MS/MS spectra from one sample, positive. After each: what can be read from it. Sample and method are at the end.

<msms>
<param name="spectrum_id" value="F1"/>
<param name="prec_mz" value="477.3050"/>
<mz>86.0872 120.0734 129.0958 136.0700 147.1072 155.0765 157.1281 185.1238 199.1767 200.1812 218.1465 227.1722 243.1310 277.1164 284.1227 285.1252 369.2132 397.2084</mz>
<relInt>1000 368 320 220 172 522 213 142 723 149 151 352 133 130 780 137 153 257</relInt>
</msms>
Best ion formula, uncertain: C23H42N4NaO5+. This ion alone may not settle the call. Eluted at 243 s.

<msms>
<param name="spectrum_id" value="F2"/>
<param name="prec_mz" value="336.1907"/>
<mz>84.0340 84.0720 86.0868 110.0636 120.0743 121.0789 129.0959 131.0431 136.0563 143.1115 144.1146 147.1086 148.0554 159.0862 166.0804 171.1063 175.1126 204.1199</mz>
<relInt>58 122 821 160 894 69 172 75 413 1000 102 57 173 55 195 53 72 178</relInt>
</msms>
Best ion formula, uncertain: C17H26N3O4+. This scan alone may not settle the call. Some main peaks are unassigned, so the spectrum may be mixed. Eluted at 244 s.

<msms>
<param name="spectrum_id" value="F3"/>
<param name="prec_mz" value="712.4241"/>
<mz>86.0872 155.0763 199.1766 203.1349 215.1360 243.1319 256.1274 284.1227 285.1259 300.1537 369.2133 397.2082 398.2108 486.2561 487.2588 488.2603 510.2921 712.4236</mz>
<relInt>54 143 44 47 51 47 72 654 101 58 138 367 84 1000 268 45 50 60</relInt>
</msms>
Fragment formulas: 284.1227 C12H18N3O5+, 256.1274 C11H18N3O4+. Likely formula C33H57N7O10 ([M+H]+, ion C33H58N7O10+). Eluted at 244 s.

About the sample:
Species: Kyphosus vaigiensis
Instrument: maXis
Preparation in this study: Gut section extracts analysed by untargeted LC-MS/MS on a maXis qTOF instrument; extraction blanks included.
Material: stomach
Setting: farmed
Treatment: Gracilaria diet
Dataset: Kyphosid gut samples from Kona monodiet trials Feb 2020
Keywords: fish, seaweed, digestion, metabolomics
